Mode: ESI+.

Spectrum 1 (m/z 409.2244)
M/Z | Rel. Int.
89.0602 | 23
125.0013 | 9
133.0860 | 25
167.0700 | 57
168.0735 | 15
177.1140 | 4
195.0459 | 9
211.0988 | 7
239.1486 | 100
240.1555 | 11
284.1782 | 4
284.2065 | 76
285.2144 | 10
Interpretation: Low-mass fragments fit 89.0602 C4H9O2+. Commonly read as 89.0602 (polyethylene glycol unit), though other structures fit. Observed at 43 s.

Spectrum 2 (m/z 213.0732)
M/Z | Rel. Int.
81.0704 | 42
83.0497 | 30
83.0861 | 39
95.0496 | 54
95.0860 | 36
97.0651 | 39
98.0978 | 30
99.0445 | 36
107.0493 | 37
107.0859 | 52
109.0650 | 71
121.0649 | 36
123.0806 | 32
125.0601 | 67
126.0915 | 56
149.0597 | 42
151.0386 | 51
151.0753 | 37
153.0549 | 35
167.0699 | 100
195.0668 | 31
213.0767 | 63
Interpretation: Low-mass fragments fit 99.0445 C5H7O2+, 97.0651 C6H9O+, 83.0861 C6H11+, 83.0497 C5H7O+, 81.0704 C6H9+. Observed at 43 s.

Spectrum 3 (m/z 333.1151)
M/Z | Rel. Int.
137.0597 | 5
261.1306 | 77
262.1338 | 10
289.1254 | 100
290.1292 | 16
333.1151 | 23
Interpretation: Tentative composition C12H22NaO9+. Observed at 44 s.

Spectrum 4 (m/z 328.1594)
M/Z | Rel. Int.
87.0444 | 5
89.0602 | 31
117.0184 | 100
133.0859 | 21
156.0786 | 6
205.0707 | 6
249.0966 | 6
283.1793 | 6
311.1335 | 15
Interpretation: [M+NH4]+ of C12H22O9; best candidate, uncertain: O=C(O)C(=O)OCCOCCOCCOCCOCCO. Confidence 0.67. Observed at 45 s.
Assigned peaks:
  87.0444 = C4H7O2+
  89.0602 = C4H9O2+
  117.0184 = C4H5O4+
  249.0966 = C10H17O7+ (loss of C2H9NO2)
  311.1335 = C12H23O9+ (loss of NH3)
Ranked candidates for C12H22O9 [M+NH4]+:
  O=C(O)C(=O)OCCOCCOCCOCCOCCO, p=67%
  not listed, p=33%

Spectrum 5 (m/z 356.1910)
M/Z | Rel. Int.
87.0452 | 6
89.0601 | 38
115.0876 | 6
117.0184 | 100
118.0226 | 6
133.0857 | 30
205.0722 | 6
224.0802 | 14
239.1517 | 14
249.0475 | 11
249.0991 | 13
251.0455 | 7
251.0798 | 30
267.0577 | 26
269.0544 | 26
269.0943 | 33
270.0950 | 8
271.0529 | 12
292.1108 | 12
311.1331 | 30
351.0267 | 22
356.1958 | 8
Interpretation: Tentative composition C14H30NO9+. A better scan would help confirm this. Observed at 47 s.

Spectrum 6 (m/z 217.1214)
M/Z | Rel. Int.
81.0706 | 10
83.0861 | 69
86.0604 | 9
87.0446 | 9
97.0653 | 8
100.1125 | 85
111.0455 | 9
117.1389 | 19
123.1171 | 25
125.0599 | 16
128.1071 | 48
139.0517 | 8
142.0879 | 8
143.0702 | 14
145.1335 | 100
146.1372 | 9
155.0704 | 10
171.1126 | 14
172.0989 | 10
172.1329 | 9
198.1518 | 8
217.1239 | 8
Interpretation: Low-mass fragments fit 125.0599 C7H9O2+, 123.1171 C9H15+, 100.1125 C6H14N+, 97.0653 C6H9O+, 87.0446 C4H7O2+, 83.0861 C6H11+, 81.0706 C6H9+. Observed at 53 s.

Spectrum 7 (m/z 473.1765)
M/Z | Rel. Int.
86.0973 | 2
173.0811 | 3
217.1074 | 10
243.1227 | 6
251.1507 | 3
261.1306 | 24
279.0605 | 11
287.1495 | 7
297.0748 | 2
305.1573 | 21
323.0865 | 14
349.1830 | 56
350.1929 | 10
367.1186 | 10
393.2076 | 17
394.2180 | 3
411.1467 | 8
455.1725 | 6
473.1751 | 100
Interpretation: C16H35NaO12P+; most likely C16H35O12P as [M+Na]+. No structure assigned. Confidence 0.80. Observed at 88 s.
Assigned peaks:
  173.0811 = C8H13O4+
  217.1074 = C10H17O5+
  243.1227 = C12H19O5+
  261.1306 = C10H22NaO6+
  279.0605 = C8H17NaO7P+
  287.1495 = C14H23O6+
  305.1573 = C12H26NaO7+
  323.0865 = C10H21NaO8P+
  349.1830 = C14H30NaO8+
  473.1751 = precursor
Ranked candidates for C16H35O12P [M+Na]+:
  O=P(O)(O)OCCOCCOCCOCCOCCOCCOCCOCCO (in silico), p=14%
  not listed, p=86%

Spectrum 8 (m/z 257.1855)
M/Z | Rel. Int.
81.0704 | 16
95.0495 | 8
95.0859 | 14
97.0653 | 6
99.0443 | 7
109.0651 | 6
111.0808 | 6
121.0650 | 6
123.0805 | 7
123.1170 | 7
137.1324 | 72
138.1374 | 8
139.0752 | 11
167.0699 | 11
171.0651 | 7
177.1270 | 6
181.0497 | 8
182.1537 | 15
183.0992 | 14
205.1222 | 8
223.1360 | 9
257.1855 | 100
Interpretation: Neutral losses: C2H5NO2 to 182.1537. Low-mass fragments fit 137.1324 C10H17+, 123.1170 C9H15+, 123.0805 C8H11O+, 111.0808 C7H11O+, 109.0651 C7H9O+, 99.0443 C5H7O2+, 97.0653 C6H9O+, 95.0859 C7H11+, 95.0495 C6H7O+, 81.0704 C6H9+. Candidate ion formulas, none certain: C13H25N2O3+ (score 0.19, explains 58%). Observed at 94 s.

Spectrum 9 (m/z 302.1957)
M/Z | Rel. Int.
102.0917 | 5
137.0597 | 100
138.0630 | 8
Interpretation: Tentative composition C15H28NO5+. Confidence 0.54. Observed at 105 s.
Assigned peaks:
  137.0597 = C8H9O2+

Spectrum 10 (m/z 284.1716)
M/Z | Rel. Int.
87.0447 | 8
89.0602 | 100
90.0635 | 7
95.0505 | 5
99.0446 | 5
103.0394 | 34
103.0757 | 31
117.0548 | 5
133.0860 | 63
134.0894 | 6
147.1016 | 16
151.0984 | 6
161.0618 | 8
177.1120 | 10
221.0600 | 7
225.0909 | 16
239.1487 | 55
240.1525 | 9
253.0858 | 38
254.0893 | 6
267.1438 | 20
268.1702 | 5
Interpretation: C11H26NO7+; most likely C11H22O7 as [M+NH4]+. No structure assigned. Confidence 0.75. Observed at 106 s.
Assigned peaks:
  87.0447 = C4H7O2+
  89.0602 = C4H9O2+
  99.0446 = C5H7O2+
  103.0394 = C4H7O3+
  103.0757 = C5H11O2+
  117.0548 = C5H9O3+
  147.1016 = C7H15O3+
  239.1487 = C10H23O6+ (loss of CH3NO)
  267.1438 = C11H23O7+ (loss of NH3)
Ranked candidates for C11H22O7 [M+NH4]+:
  O=COCCOCCOCCOCCOCCO (in silico), p=20%
  not listed, p=80%

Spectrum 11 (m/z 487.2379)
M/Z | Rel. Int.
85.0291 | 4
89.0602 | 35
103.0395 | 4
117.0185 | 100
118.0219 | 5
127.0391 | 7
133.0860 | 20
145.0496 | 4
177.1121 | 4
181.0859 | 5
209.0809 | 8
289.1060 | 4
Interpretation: Low-mass fragments fit 127.0391 C6H7O3+, 117.0185 C4H5O4+, 89.0602 C4H9O2+. Commonly read as 89.0602 (polyethylene glycol unit), though other structures fit. Observed at 122 s.

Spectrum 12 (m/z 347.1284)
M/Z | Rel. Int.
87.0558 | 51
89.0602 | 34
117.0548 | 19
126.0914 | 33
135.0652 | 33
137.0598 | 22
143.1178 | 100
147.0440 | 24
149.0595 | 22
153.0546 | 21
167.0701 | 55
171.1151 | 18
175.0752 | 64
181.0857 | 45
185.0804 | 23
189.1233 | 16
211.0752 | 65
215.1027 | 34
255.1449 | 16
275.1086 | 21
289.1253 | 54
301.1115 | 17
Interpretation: Low-mass fragments fit 126.0914 C7H12NO+, 117.0548 C5H9O3+, 89.0602 C4H9O2+, 87.0558 C3H7N2O+. Commonly read as 89.0602 (polyethylene glycol unit), though other structures fit. Observed at 124 s.

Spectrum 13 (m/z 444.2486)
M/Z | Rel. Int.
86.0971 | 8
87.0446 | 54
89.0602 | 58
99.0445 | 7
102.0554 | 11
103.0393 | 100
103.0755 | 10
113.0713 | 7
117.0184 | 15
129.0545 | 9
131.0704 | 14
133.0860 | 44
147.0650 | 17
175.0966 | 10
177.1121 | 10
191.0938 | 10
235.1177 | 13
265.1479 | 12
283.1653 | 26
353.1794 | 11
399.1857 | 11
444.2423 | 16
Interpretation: Candidate ion formulas, none certain: C24H34N3O5+ (score 0.71, explains 88%). If right, neutral C24H33N3O5, [M+H]+. Under C24H34N3O5+: main product ions: 283.1653 C14H23N2O4+, 175.0966 C8H15O4+, 147.0650 C6H11O4+, 131.0704 C6H11O3+, 129.0545 C6H9O3+, 117.0184 C4H5O4+, 113.0713 C5H9N2O+, 103.0755 C5H11O2+, 103.0393 C4H7O3+, 102.0554 C4H8NO2+, 99.0445 C5H7O2+, 87.0446 C4H7O2+, 86.0971 C5H12N+. Observed at 124 s.

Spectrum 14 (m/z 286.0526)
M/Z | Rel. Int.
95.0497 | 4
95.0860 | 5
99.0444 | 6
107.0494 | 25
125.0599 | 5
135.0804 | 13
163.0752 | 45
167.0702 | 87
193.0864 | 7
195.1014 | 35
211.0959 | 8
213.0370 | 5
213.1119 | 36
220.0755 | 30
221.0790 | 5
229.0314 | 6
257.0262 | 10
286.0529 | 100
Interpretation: Low-mass fragments fit 107.0494 C7H7O+, 99.0444 C5H7O2+. Observed at 125 s.

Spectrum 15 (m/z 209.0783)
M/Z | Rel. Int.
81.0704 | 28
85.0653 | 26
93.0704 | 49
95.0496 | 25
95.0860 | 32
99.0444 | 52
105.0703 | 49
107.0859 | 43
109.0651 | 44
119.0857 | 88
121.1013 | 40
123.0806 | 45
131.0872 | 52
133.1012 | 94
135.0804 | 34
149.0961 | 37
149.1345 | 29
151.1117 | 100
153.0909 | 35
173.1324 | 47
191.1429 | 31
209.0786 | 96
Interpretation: C9H14NaO4+; most likely C9H14O4 as [M+Na]+. No structure assigned. Another ion of the same compound would help confirm this. Confidence 0.84. Observed at 128 s.
Assigned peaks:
  81.0704 = C6H9+
  85.0653 = C5H9O+
  93.0704 = C7H9+
  95.0496 = C6H7O+
  95.0860 = C7H11+
  99.0444 = C5H7O2+
  105.0703 = C8H9+
  107.0859 = C8H11+
  109.0651 = C7H9O+
  123.0806 = C8H11O+ (loss of CH3NaO3)
  135.0804 = C9H11O+ (loss of H3NaO3)
  209.0786 = precursor

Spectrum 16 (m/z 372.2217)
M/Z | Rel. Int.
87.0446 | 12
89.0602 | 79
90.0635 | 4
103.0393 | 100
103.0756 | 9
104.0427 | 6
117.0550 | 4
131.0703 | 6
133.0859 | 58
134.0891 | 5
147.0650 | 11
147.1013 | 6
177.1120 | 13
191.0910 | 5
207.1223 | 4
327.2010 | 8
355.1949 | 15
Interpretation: C15H34NO9+; most likely C15H30O9 as [M+NH4]+. No structure assigned. Confidence 0.86. Observed at 129 s.
Assigned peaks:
  87.0446 = C4H7O2+
  89.0602 = C4H9O2+
  103.0393 = C4H7O3+
  103.0756 = C5H11O2+
  117.0550 = C5H9O3+
  131.0703 = C6H11O3+
  147.0650 = C6H11O4+
  147.1013 = C7H15O3+
  191.0910 = C8H15O5+
  207.1223 = C9H19O5+
  327.2010 = C14H31O8+ (loss of CH3NO)
Ranked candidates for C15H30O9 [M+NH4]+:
  O=C(O)CCOCCOCCOCCOCCOCCOCCO, p=14%
  COC(=O)COCCOCCOCCOCCOCCOCCO, p=8%
  O=COCCOCCOCCOCCOCCOCCOCCO (in silico), p=5%
  not listed, p=73%

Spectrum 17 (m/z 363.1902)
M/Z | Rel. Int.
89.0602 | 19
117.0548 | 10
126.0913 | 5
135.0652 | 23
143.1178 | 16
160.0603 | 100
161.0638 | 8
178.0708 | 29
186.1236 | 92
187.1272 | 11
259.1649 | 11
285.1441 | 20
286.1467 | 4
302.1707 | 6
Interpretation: Neutral losses: C6H6 to 285.1441. Low-mass fragments fit 117.0548 C5H9O3+, 89.0602 C4H9O2+. Commonly read as 89.0602 (polyethylene glycol unit), though other structures fit. Observed at 135 s.

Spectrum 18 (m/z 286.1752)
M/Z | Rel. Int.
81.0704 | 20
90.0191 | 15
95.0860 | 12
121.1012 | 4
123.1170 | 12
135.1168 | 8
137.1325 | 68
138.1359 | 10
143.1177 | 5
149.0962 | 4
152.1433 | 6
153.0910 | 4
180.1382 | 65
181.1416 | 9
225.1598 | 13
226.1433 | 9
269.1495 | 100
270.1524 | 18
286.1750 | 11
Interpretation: Tentative composition C13H24N3O4+. Confidence 0.65. Observed at 144 s.
Assigned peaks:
  81.0704 = C6H9+
  90.0191 = C2H4NO3+
  95.0860 = C7H11+
  121.1012 = C9H13+
  123.1170 = C9H15+
  135.1168 = C10H15+
  137.1325 = C10H17+
  143.1177 = C7H15N2O+
  149.0962 = C10H13O+
  152.1433 = C10H18N+
  153.0910 = C9H13O2+
  180.1382 = C11H18NO+
  225.1598 = C12H21N2O2+ (loss of CH3NO2)
  226.1433 = C12H20NO3+ (loss of CH4N2O)
  269.1495 = C13H21N2O4+ (loss of NH3)
  286.1750 = precursor

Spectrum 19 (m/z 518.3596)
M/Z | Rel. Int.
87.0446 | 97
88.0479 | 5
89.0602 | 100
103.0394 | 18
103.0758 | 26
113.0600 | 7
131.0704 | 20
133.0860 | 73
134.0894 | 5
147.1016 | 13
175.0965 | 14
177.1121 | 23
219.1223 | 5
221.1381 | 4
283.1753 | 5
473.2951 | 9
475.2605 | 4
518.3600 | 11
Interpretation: Candidate ion formulas, none certain: C27H53NO6P+ (score 0.54, explains 80%). If right, neutral C27H52NO6P, [M+H]+. Under C27H53NO6P+: assigned ions: 147.1016 C7H15O3+, 131.0704 C6H11O3+, 113.0600 C6H9O2+, 103.0758 C5H11O2+, 103.0394 C4H7O3+, 87.0446 C4H7O2+. Observed at 148 s.

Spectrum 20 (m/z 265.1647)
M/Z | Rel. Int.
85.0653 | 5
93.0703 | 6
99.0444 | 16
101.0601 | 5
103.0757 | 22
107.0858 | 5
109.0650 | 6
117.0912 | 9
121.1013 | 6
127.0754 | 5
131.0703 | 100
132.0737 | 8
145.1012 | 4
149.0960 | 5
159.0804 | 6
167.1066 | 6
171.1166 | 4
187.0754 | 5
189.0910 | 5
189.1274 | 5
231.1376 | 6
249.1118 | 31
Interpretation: Tentative composition C12H25O6+. Confidence 0.61. Observed at 149 s.
Assigned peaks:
  85.0653 = C5H9O+
  93.0703 = C7H9+
  99.0444 = C5H7O2+
  101.0601 = C5H9O2+
  103.0757 = C5H11O2+
  107.0858 = C8H11+
  109.0650 = C7H9O+
  117.0912 = C6H13O2+
  121.1013 = C9H13+
  127.0754 = C7H11O2+
  131.0703 = C6H11O3+
  145.1012 = C11H13+
  149.0960 = C10H13O+
  167.1066 = C10H15O2+ (loss of C2H10O4)
Ranked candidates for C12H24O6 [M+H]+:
  CC(O)COC(C)COC(C)COC(C)C(=O)O (in silico), p=9%
  2-[2-(2-hydroxypropoxy)propoxy]propyl 2-hydroxypropanoate, CC(O)COC(C)COC(C)COC(=O)C(C)O, p=7%
  18-Crown-6, C1COCCOCCOCCOCCOCCO1, p=3%
  not listed, p=81%

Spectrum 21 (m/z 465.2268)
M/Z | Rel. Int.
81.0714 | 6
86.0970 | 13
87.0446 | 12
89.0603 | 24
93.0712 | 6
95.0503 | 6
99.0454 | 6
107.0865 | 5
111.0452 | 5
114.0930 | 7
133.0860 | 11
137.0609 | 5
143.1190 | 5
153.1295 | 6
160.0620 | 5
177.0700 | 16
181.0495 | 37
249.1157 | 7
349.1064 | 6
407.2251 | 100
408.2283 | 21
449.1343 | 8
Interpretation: Low-mass fragments fit 160.0620 C7H6N5+, 89.0603 C4H9O2+, 87.0446 C4H7O2+, 86.0970 C5H12N+. Commonly read as 89.0603 (polyethylene glycol unit), though other structures fit. Observed at 150 s.

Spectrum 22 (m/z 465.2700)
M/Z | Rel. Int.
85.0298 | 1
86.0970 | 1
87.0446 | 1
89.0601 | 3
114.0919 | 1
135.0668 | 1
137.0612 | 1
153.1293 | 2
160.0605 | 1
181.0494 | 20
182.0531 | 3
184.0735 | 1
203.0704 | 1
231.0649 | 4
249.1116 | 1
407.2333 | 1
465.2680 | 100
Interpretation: Low-mass fragments fit 114.0919 C6H12NO+, 89.0601 C4H9O2+, 87.0446 C4H7O2+, 86.0970 C5H12N+. Observed at 152 s.

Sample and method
Source: Homo sapiens
MS platform: Q Exactive
Study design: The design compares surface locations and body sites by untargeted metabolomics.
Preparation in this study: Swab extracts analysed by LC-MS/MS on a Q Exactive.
Sample: material: skin swab; area: left
Title: MS Human habitat Group 3
MassIVE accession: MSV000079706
